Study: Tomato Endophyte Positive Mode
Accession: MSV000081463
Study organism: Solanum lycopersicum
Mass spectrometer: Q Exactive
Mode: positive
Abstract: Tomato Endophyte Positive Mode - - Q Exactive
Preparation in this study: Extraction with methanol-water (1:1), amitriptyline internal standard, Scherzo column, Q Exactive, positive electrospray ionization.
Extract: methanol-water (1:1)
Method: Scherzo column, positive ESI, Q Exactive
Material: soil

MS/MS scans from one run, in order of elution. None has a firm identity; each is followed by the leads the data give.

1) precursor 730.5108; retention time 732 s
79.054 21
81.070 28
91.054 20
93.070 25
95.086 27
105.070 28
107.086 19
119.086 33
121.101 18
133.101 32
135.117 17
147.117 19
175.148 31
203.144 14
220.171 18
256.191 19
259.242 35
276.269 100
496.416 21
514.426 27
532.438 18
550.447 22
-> A weak lead: HexCer 33:3;O5, C39H71NO11, [M+H]+.
Peak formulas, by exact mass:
79.054 = C6H7+
81.070 = C6H9+
91.054 = C7H7+
93.070 = C7H9+
95.086 = C7H11+
105.070 = C8H9+
107.086 = C8H11+
119.086 = C9H11+
121.101 = C9H13+
133.101 = C10H13+
135.117 = C10H15+
147.117 = C11H15+
175.148 = C13H19+
203.144 = C14H19O+
220.171 = C14H22NO+
256.191 = C14H26NO3+
259.242 = C19H31+
276.269 = C19H34N+
532.438 = C33H58NO4+
550.447 = C33H60NO5+

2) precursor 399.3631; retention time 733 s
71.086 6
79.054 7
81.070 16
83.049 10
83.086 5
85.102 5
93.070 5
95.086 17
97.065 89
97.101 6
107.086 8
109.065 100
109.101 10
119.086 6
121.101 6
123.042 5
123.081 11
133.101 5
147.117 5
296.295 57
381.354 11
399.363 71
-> Tentatively campest-4-en-3-one, CC(C)C(C)CCC(C)C1CCC2C3CCC4=CC(=O)CCC4(C)C3CCC12C (C28H46O, [M+H]+).
Ranked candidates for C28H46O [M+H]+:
campest-4-en-3-one, CC(C)C(C)CCC(C)C1CCC2C3CCC4=CC(=O)CCC4(C)C3CCC12C, p=69%
CCC(C)CCCC(C)C1CCC2C3CCC4=CC(=O)CCC4(C)C3CCC12C, p=3%
none of these, p=28%
Peak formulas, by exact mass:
71.086 = C5H11+
79.054 = C6H7+
81.070 = C6H9+
83.049 = C5H7O+
83.086 = C6H11+
85.102 = C6H13+
93.070 = C7H9+
95.086 = C7H11+
97.065 = C6H9O+
97.101 = C7H13+
107.086 = C8H11+
109.065 = C7H9O+
109.101 = C8H13+
119.086 = C9H11+
121.101 = C9H13+
123.081 = C8H11O+
133.101 = C10H13+
147.117 = C11H15+
381.354 = C28H45+ (H2O lost)
399.363 = precursor

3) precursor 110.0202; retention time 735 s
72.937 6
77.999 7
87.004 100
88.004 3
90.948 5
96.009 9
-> Likely magnesium adduct ion: MgC2H4N3O+.

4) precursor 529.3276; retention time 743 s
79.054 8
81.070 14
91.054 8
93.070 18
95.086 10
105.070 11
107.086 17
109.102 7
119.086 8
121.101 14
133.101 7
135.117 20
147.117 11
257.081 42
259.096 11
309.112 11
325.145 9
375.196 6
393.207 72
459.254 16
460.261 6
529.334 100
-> By mass alone: 147.117 C11H15+, 135.117 C10H15+, 133.101 C10H13+, 121.101 C9H13+, 119.086 C9H11+, 109.102 C8H13+, 107.086 C8H11+, 105.070 C8H9+, 95.086 C7H11+, 93.070 C7H9+, 91.054 C7H7+, 81.070 C6H9+, 79.054 C6H7+. Formula candidates: C27H49N2O6S+, score 0.15. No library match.

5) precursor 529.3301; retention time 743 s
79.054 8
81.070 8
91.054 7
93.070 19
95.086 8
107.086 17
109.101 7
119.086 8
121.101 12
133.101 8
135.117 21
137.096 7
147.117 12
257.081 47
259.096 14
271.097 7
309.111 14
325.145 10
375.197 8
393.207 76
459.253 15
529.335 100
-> Formula candidates: C35H45O4+, score 0.60. If C35H45O4+: assigned ions: 459.253 C30H35O4+, 393.207 C25H29O4+, 375.197 C25H27O3+, 325.145 C20H21O4+, 309.111 C19H17O4+, 271.097 C16H15O4+, 259.096 C15H15O4+, 257.081 C15H13O4+, 147.117 C11H15+, 137.096 C9H13O+, 135.117 C10H15+, 133.101 C10H13+, 121.101 C9H13+, 119.086 C9H11+, 109.101 C8H13+, 107.086 C8H11+, 95.086 C7H11+, 93.070 C7H9+, 91.054 C7H7+, 81.070 C6H9+, 79.054 C6H7+. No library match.

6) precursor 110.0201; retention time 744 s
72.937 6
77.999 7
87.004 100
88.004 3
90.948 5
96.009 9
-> Likely magnesium adduct ion: MgC2H4N3O+.

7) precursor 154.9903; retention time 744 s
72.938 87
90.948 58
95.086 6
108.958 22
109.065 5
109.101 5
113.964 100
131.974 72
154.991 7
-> Likely inorganic or metal-containing ion.

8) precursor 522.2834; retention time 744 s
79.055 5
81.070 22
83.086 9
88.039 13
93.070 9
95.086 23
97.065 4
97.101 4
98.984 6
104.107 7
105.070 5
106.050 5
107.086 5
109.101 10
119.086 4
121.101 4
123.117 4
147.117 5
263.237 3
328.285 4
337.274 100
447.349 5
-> Likely the lipid LPS 18:2 (C24H44NO9P, [M+H]+).
Peak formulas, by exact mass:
79.055 = C6H7+
81.070 = C6H9+
83.086 = C6H11+
88.039 = C3H6NO2+
93.070 = C7H9+
95.086 = C7H11+
98.984 = H4O4P+
104.107 = C5H14NO+
105.070 = C8H9+
106.050 = C3H8NO3+
107.086 = C8H11+
109.101 = C8H13+
147.117 = C11H15+
337.274 = C21H37O3+

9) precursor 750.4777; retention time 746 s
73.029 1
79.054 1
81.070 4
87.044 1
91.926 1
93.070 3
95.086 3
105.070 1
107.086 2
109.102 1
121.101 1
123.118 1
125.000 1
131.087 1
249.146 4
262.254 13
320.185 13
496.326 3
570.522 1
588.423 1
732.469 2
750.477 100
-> [M+H]+ of C41H67NO11, probably Venturicidin A, CCC(=O)C(C)C(O)C(C)CC(C)C1OC(=O)CC2(O)CC=C(C)C(O2)C(C)=CCCCC(OC2CC(OC(N)=O)C(O)C(C)O2)C=CC(C)CC1C.
Peak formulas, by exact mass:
73.029 = C3H5O2+
79.054 = C6H7+
81.070 = C6H9+
87.044 = C4H7O2+
93.070 = C7H9+
95.086 = C7H11+
105.070 = C8H9+
107.086 = C8H11+
109.102 = C8H13+
121.101 = C9H13+
123.118 = C9H15+
262.254 = C18H32N+
320.185 = C18H26NO4+
496.326 = C27H46NO7+
732.469 = C41H66NO10+ (H2O lost)
750.477 = precursor

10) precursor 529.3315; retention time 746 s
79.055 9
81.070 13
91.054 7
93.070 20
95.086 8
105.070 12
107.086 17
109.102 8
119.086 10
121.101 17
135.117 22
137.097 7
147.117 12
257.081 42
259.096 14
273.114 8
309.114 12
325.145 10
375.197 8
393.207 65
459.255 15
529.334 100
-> Formula candidates: C35H45O4+, score 0.69. If C35H45O4+: peaks explained: 459.255 C30H35O4+, 393.207 C25H29O4+, 375.197 C25H27O3+, 325.145 C20H21O4+, 309.114 C19H17O4+, 273.114 C16H17O4+, 259.096 C15H15O4+, 257.081 C15H13O4+, 147.117 C11H15+, 137.097 C9H13O+, 135.117 C10H15+, 121.101 C9H13+, 119.086 C9H11+, 109.102 C8H13+, 107.086 C8H11+, 105.070 C8H9+, 95.086 C7H11+, 93.070 C7H9+, 91.054 C7H7+, 81.070 C6H9+, 79.055 C6H7+. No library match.

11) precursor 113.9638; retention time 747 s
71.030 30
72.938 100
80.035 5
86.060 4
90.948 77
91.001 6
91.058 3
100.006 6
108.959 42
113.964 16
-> Likely iron adduct ion: FeC2H4NO+.

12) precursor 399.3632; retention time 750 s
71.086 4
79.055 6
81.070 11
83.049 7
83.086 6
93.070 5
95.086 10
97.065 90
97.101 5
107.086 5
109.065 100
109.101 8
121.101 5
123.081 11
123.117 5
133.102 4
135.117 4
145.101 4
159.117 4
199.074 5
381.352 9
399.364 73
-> Tentatively campest-4-en-3-one, CC(C)C(C)CCC(C)C1CCC2C3CCC4=CC(=O)CCC4(C)C3CCC12C (C28H46O, [M+H]+). Likely class: Steroids and steroid derivatives.
Ranked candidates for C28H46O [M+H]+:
campest-4-en-3-one, CC(C)C(C)CCC(C)C1CCC2C3CCC4=CC(=O)CCC4(C)C3CCC12C, p=70%
CCC(C)CCCC(C)C1CCC2C3CCC4=CC(=O)CCC4(C)C3CCC12C, p=3%
none of these, p=27%
Peak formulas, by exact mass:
79.055 = C6H7+
81.070 = C6H9+
83.049 = C5H7O+
83.086 = C6H11+
93.070 = C7H9+
95.086 = C7H11+
97.065 = C6H9O+
97.101 = C7H13+
107.086 = C8H11+
109.065 = C7H9O+
109.101 = C8H13+
121.101 = C9H13+
123.081 = C8H11O+
123.117 = C9H15+
133.102 = C10H13+
159.117 = C12H15+
381.352 = C28H45+ (H2O lost)
399.364 = precursor

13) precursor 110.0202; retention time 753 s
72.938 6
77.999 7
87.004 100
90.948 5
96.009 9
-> Likely magnesium adduct ion: MgC2H4N3O+.

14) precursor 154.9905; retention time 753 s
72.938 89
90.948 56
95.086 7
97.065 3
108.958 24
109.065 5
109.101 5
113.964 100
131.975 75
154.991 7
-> Likely inorganic or metal-containing ion.

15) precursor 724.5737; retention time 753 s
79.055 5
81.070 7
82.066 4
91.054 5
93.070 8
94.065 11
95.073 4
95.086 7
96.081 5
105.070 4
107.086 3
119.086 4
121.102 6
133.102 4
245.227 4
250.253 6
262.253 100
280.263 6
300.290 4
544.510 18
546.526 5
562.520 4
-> Likely the lipid HexCer 36:3;O2 (C42H77NO8, [M+H]+).
Peak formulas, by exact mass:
79.055 = C6H7+
81.070 = C6H9+
82.066 = C5H8N+
91.054 = C7H7+
93.070 = C7H9+
94.065 = C6H8N+
95.086 = C7H11+
96.081 = C6H10N+
105.070 = C8H9+
119.086 = C9H11+
121.102 = C9H13+
250.253 = C17H32N+
262.253 = C18H32N+
280.263 = C18H34NO+
544.510 = C36H66NO2+
546.526 = C36H68NO2+
